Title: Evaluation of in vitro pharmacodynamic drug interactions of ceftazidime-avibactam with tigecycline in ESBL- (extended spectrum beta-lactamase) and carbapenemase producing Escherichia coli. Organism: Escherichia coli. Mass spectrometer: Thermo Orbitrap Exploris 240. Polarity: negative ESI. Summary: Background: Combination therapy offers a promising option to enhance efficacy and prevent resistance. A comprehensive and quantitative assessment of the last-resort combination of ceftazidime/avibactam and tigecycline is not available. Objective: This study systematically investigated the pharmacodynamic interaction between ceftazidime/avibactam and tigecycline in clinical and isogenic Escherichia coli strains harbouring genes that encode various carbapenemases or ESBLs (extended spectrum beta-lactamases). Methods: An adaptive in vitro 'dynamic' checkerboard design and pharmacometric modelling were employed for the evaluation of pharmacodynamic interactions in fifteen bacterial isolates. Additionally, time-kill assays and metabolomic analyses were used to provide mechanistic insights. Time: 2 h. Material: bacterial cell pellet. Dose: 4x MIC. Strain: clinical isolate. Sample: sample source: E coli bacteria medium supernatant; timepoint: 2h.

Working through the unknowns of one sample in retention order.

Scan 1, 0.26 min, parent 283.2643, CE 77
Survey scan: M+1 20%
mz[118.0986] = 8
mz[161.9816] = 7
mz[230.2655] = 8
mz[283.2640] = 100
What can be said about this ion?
The ion is C18H35O2-.

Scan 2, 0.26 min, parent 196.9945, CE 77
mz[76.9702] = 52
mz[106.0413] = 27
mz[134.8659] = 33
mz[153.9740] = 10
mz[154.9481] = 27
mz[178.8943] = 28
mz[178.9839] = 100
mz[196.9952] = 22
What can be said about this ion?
Reads as inorganic or metal-containing ion. The spectrum may be mixed.

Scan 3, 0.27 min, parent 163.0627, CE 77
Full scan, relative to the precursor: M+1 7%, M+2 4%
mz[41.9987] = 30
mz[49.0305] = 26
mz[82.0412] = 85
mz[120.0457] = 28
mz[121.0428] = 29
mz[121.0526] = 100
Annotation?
C7H7N4O-; most likely C7H8N4O as [M-H]-. No structure assigned.
Candidates for C7H8N4O [M-H]-, with the chance of each: 2,5-dimethyl-1H-[1,2,4]triazolo[1,5-a]pyrimidin-7-one, Cc1cc(=O)n2[nH]c(C)nc2n1 0.05 | N-(4-cyano-1-methylpyrazol-5-yl)acetamide, CC(=O)Nc1c(C#N)cnn1C 0.04 | CC(=O)Nc1cc(C)nn1C#N (in silico) 0.03 | something else 0.88
Peak formulas, by exact mass: 41.9987: CNO- loss of C6H7N3 | 82.0412: C3H4N3- loss of C4H3NO | 121.0526: C5H5N4- loss of C2H2O

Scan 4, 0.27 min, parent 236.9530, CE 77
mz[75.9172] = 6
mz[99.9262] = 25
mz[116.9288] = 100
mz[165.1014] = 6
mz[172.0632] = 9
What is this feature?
Reads as inorganic or metal-containing ion.

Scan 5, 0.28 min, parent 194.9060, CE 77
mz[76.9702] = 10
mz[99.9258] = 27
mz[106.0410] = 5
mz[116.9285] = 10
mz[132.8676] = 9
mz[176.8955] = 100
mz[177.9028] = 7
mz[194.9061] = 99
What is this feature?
Reads as inorganic or metal-containing ion.

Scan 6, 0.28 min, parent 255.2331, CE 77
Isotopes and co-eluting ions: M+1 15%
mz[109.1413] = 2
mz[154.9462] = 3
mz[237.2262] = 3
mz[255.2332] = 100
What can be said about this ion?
The ion is C16H31O2-.

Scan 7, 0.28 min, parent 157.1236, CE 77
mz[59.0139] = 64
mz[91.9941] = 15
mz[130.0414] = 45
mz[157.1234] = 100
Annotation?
C9H17O2-; most likely C9H18O2 as [M-H]-. No structure assigned. The spectrum may be mixed.
Candidates for C9H18O2 [M-H]-, with the chance of each: Heptyl acetate, CCCCCCCOC(C)=O 0.32 | something else 0.68
Peak formulas, by exact mass: 59.0139: C2H3O2- loss of C7H14 | 157.1234: C9H17O2- precursor

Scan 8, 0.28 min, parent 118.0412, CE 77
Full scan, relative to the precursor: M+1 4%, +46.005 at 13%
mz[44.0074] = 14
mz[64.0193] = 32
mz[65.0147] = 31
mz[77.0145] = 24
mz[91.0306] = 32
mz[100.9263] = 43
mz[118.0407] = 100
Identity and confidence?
The ion is C6H4N3-.
Peak formulas, by exact mass: 64.0193: C4H2N- loss of C2H2N2 | 65.0147: C3HN2- loss of C3H3N | 77.0145: C4HN2- loss of C2H3N | 91.0306: C5H3N2- loss of HCN | 118.0407: C6H4N3- precursor

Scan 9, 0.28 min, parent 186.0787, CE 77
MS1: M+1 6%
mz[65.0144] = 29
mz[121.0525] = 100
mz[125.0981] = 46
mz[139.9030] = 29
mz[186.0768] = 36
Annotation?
C9H8N5-; most likely C9H9N5 as [M-H]-. No structure assigned.
Candidates for C9H9N5 [M-H]-, with the chance of each: Cc1cc(N)n2nc(C)c(C#N)c2n1 0.11 | something else 0.89
Peak formulas, by exact mass: 65.0144: C3HN2- loss of C6H7N3 | 121.0525: C5H5N4- loss of C4H3N | 186.0768: C9H8N5- precursor

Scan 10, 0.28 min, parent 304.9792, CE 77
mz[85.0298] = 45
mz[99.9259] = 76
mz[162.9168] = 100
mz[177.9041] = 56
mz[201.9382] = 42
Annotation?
Reads as inorganic or metal-containing ion.

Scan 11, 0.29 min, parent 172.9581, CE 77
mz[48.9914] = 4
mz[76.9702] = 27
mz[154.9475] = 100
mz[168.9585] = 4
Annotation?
The ion is C2H5O5S2-. A better scan would help confirm this. The spectrum may be mixed.
Peak formulas, by exact mass: 76.9702: CHO2S- loss of CH4O3S | 154.9475: C2H3O4S2- loss of H2O

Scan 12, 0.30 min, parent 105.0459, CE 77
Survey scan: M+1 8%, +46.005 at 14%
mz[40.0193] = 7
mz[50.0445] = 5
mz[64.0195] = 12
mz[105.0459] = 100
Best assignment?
Best ion formula, uncertain: C6H5N2-.
Peak formulas, by exact mass: 40.0193: C2H2N- loss of C4H3N | 64.0195: C4H2N- loss of C2H3N | 105.0459: C6H5N2- precursor

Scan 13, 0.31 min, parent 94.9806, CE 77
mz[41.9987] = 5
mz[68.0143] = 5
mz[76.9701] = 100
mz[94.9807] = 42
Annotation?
CH3O3S-; most likely CH4O3S as [M-H]-. No structure assigned. A better scan would help confirm this.
Candidates for CH4O3S [M-H]-, with the chance of each: Methanesulfonic acid, CS(=O)(=O)O 0.29 | C=S(=O)(O)O 0.05 | hydroxymethanesulfinic acid, O=S(O)CO 0.03 | something else 0.63
Peak formulas, by exact mass: 76.9701: CHO2S- loss of H2O | 94.9807: CH3O3S- precursor

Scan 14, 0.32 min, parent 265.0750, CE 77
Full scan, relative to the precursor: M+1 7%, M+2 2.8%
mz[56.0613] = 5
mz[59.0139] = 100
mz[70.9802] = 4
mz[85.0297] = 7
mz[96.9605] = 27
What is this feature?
C10H17O6S-; most likely C10H18O6S as [M-H]-. No structure assigned. A better scan would help confirm this.
Peak formulas, by exact mass: 59.0139: C2H3O2- | 85.0297: C4H5O2- loss of C6H12O4S | 96.9605: HO4S- loss of C10H16O2

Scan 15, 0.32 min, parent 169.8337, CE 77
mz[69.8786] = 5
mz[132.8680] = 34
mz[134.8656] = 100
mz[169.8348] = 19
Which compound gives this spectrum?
Reads as inorganic or metal-containing ion. A better scan would help confirm this.
